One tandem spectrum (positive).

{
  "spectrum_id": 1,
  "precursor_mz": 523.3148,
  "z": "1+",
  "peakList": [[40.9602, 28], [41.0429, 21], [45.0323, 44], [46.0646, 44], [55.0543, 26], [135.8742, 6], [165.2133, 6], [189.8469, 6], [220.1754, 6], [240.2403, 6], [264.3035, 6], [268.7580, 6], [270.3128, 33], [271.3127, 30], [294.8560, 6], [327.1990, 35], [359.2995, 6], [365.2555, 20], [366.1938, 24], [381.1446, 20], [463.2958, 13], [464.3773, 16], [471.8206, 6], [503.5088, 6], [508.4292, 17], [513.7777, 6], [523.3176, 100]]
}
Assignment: Neutral losses: C2H4O2 to 463.2958. By mass alone: 55.0543 C4H7+, 46.0646 C2H8N+, 45.0323 C2H5O+. tR 19.2 min. Energy setting: 20.

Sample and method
Source: Homo sapiens
Instrument: Bruker TIMS tof MS
Extract: untreated raw urine
Material: urine
Sample: factor: Metabolite peak Area; chromatography: Reversed phase; Bruker Intensity Solo 1.8 C18-2 (2.1 × 100 mm 1.8 μm 90 Å); sample source: Urine
Title: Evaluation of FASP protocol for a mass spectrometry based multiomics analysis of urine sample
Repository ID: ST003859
